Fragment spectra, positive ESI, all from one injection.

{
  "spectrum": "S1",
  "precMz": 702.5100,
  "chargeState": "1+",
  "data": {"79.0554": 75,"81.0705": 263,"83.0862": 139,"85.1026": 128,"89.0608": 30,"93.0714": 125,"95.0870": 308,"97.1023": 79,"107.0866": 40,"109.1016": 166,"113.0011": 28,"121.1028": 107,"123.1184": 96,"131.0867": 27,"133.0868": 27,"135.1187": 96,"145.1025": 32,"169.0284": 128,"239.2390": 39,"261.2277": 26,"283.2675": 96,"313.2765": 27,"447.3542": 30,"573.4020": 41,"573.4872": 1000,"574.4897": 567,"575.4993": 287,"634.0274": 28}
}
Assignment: Tentative composition C38H73NO8P+. Retention time: 391 s.
Annotated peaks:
- 123.1184 = C9H15+
- 109.1016 = C8H13+
- 107.0866 = C8H11+
- 97.1023 = C7H13+
- 83.0862 = C6H11+
- 81.0705 = C6H9+
- 79.0554 = C6H7+

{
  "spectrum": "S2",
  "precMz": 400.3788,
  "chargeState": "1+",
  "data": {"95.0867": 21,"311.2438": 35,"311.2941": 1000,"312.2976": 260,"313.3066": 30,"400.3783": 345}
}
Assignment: Tentative composition C24H50NO3+. A better scan would help confirm this. Retention time: 397 s.

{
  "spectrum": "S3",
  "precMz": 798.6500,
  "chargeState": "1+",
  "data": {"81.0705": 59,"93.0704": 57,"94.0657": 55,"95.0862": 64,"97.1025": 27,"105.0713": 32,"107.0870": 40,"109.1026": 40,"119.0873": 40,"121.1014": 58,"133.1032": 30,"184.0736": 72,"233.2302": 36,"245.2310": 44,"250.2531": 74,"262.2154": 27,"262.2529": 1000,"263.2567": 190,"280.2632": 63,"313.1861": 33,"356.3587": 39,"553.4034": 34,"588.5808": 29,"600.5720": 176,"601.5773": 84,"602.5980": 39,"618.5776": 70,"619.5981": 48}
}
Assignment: By mass alone: 121.1014 C9H13+, 95.0862 C7H11+, 94.0657 C6H8N+, 93.0704 C7H9+, 81.0705 C6H9+. No formula scored well. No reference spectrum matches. Retention time: 400 s.

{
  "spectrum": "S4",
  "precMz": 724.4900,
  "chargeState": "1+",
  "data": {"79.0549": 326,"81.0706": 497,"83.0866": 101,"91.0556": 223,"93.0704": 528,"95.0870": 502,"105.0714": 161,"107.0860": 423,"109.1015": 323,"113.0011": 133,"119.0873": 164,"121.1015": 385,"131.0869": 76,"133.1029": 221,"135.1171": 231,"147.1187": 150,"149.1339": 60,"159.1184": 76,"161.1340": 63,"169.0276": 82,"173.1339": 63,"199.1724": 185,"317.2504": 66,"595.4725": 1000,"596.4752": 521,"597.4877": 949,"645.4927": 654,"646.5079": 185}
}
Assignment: Tentative composition C40H71NO8P+. Retention time: 396 s.
Annotated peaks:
- 645.4927 = C39H68NO4P+•
- 317.2504 = C21H33O2+
- 173.1339 = C13H17+
- 169.0276 = C4H10O5P+
- 161.1340 = C12H17+
- 159.1184 = C12H15+
- 149.1339 = C11H17+
- 135.1171 = C10H15+
- 131.0869 = C10H11+
- 121.1015 = C9H13+
- 113.0011 = CH6O4P+
- 109.1015 = C8H13+
- 107.0860 = C8H11+
- 105.0714 = C8H9+
- 95.0870 = C7H11+
- 93.0704 = C7H9+
- 91.0556 = C7H7+
- 83.0866 = C6H11+
- 81.0706 = C6H9+
- 79.0549 = C6H7+

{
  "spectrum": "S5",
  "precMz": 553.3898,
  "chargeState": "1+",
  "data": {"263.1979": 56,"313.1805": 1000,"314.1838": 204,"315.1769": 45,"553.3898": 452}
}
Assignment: Composition C30H58NaO5S+; not identified further. Another ion of the same compound would help confirm this. Retention time: 401 s.

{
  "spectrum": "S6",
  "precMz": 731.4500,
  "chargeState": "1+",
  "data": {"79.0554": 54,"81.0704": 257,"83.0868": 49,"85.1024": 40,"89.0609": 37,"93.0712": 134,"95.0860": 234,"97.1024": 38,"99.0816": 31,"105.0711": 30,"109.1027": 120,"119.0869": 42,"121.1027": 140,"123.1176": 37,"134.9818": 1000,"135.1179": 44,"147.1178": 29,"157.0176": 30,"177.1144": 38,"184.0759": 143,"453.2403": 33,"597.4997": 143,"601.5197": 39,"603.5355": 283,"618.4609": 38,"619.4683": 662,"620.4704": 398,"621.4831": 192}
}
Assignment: By mass alone: 95.0860 C7H11+, 81.0704 C6H9+, 79.0554 C6H7+. No formula scored well. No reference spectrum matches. Retention time: 394 s.

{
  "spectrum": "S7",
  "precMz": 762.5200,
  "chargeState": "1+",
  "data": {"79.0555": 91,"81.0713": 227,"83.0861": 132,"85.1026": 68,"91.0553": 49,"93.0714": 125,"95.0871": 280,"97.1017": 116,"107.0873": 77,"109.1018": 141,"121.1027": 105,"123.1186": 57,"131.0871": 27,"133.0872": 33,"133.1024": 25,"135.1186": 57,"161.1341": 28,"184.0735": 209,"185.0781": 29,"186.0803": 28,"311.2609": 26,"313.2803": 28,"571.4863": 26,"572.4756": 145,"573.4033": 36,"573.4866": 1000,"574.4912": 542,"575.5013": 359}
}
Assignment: By mass alone: 109.1018 C8H13+, 97.1017 C7H13+, 83.0861 C6H11+. No formula scored well. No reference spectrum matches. Retention time: 400 s.

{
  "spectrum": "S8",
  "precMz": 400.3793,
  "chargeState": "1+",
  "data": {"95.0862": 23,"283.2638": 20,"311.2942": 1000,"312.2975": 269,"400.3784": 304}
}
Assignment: Tentative composition C24H50NO3+. A better scan would help confirm this. Retention time: 391 s.

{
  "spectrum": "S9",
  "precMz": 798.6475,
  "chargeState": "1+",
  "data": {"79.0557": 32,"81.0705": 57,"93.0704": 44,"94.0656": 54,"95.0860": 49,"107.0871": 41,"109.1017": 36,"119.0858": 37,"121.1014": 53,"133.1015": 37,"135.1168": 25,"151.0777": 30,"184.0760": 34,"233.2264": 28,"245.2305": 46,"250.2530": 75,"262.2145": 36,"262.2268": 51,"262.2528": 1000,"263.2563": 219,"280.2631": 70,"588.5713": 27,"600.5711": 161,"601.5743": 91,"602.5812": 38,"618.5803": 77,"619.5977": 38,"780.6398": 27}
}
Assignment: Composition C46H88NO9+; not identified further. Retention time: 393 s.

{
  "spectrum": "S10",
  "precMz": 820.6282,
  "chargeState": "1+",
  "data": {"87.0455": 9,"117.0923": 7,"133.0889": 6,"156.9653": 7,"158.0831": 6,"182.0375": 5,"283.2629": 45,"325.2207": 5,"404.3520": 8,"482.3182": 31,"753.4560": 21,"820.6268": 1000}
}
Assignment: Composition C46H87NNaO9+; not identified further. Another ion of the same compound would help confirm this. Retention time: 393 s.

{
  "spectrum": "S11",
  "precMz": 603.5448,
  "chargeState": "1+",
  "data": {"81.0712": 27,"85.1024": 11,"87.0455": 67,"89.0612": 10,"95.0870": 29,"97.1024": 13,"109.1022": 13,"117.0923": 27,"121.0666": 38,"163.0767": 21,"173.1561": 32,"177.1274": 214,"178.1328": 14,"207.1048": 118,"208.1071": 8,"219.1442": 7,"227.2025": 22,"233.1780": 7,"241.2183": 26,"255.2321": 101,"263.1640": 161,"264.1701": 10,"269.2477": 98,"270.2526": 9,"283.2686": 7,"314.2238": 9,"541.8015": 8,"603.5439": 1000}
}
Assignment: C36H72N2NaO3+; most likely C36H72N2O3 as [M+Na]+. No structure assigned. Another ion of the same compound would help confirm this. Retention time: 390 s.
Annotated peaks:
- 603.5439 = precursor
- 269.2477 = C17H33O2+
- 263.1640 = C14H24NaO3+
- 255.2321 = C16H31O2+
- 241.2183 = C15H29O2+
- 227.2025 = C14H27O2+
- 177.1274 = C12H17O+
- 163.0767 = C10H11O2+
- 117.0923 = C6H13O2+
- 109.1022 = C8H13+
- 97.1024 = C7H13+
- 95.0870 = C7H11+
- 87.0455 = C4H7O2+
- 85.1024 = C6H13+
- 81.0712 = C6H9+

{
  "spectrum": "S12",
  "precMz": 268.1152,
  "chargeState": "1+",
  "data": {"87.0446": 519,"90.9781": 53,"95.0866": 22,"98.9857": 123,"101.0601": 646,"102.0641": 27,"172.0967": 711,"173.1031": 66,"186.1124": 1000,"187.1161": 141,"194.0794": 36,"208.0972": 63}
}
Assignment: C11H19NNaO5+; most likely C11H19NO5 as [M+Na]+. No structure assigned. Another ion of the same compound would help confirm this. Retention time: 391 s.
Annotated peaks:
- 208.0972 = C11H14NO3+ (H5NaO2 lost)
- 172.0967 = C8H14NO3+ (C3H5NaO2 lost)
- 101.0601 = C5H9O2+ (C6H10NNaO3 lost)
- 87.0446 = C4H7O2+ (C7H12NNaO3 lost)

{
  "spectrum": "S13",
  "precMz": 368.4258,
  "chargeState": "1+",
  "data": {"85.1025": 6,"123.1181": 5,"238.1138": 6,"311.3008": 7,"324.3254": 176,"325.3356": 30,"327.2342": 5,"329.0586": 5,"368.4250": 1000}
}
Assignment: Tentative composition C25H54N+. A better scan would help confirm this. Retention time: 398 s.

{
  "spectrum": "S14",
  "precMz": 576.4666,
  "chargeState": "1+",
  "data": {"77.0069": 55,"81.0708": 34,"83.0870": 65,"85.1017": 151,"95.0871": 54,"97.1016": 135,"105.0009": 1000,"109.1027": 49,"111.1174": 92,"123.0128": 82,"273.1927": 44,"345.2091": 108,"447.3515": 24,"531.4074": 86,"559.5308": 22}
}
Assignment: C32H66NO5S+; most likely C32H62O5S as [M+NH4]+. No structure assigned. Likely class: Carboxylic acids and derivatives. Retention time: 403 s.
Ranked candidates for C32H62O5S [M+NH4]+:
- CCCCCCCCCCCCCCOC(=O)CCS(=O)CCC(=O)OCCCCCCCCCCCC (in silico): 0.19
- something else: 0.81
Annotated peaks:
- 111.1174 = C8H15+
- 109.1027 = C8H13+
- 105.0009 = C3H5O2S+
- 97.1016 = C7H13+
- 85.1017 = C6H13+
- 77.0069 = C2H5OS+

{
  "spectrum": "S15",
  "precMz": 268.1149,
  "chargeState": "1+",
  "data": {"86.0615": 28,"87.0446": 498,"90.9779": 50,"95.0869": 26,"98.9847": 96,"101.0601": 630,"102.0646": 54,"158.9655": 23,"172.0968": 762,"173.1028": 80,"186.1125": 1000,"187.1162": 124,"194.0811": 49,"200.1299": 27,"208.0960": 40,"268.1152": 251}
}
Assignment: C11H19NNaO5+; most likely C11H19NO5 as [M+Na]+. No structure assigned. Likely class: Carboxylic acids and derivatives. Another ion of the same compound would help confirm this. Retention time: 402 s.
Annotated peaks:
- 268.1152 = precursor
- 208.0960 = C9H15NNaO3+ (C2H4O2 lost)
- 186.1125 = C9H16NO3+ (C2H3NaO2 lost)
- 172.0968 = C8H14NO3+ (C3H5NaO2 lost)
- 101.0601 = C5H9O2+ (C6H10NNaO3 lost)
- 87.0446 = C4H7O2+ (C7H12NNaO3 lost)

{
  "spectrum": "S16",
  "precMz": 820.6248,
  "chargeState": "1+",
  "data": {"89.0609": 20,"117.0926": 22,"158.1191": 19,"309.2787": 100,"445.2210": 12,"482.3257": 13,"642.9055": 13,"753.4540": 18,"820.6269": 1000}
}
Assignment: Tentative composition C48H87NO7P+. A better scan would help confirm this. Retention time: 400 s.

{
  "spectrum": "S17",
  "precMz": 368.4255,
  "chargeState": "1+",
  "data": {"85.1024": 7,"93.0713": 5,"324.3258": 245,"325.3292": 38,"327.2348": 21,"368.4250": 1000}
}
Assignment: Tentative composition C25H54N+. A better scan would help confirm this. Retention time: 391 s.

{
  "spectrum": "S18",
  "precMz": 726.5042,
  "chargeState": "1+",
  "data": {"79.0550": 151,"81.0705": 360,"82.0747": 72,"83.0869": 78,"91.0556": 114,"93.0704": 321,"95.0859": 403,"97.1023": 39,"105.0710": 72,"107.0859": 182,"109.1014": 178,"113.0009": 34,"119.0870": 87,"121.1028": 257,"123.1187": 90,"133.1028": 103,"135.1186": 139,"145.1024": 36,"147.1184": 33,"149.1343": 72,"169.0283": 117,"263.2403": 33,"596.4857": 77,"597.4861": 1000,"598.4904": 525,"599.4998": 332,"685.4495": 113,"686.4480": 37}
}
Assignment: Composition C40H73NO8P+; not identified further. Retention time: 393 s.
Annotated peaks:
- 596.4857 = C35H67NO4P+ (C5H6O4 lost)
- 133.1028 = C10H13+
- 121.1028 = C9H13+
- 119.0870 = C9H11+
- 109.1014 = C8H13+
- 107.0859 = C8H11+
- 105.0710 = C8H9+
- 95.0859 = C7H11+
- 93.0704 = C7H9+
- 91.0556 = C7H7+
- 83.0869 = C6H11+
- 81.0705 = C6H9+
- 79.0550 = C6H7+

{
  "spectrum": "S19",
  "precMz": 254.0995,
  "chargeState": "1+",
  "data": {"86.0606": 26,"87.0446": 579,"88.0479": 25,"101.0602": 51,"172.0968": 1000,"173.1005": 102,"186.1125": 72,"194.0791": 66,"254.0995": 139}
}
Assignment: Tentatively 2-[acetyl(2-acetyloxyethyl)amino]ethyl acetate, CC(=O)OCCN(CCOC(C)=O)C(C)=O (C10H17NO5, [M+Na]+). Likely class: Carboxylic acids and derivatives. Retention time: 401 s.
Ranked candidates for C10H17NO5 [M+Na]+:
- 2-[acetyl(2-acetyloxyethyl)amino]ethyl acetate, CC(=O)OCCN(CCOC(C)=O)C(C)=O: 0.65
- something else: 0.35
Annotated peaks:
- 254.0995 = precursor
- 194.0791 = C8H13NNaO3+ (C2H4O2 lost)
- 186.1125 = C9H16NO3+ (CHNaO2 lost)
- 172.0968 = C8H14NO3+ (C2H3NaO2 lost)
- 101.0602 = C5H9O2+ (C5H8NNaO3 lost)
- 87.0446 = C4H7O2+ (C6H10NNaO3 lost)

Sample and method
Mass spectrometer: Q-Exactive
Sample metadata: run type: blank; method: Q-Exactive LC-MS/MS
Data set: 3D-Maize I
Accession: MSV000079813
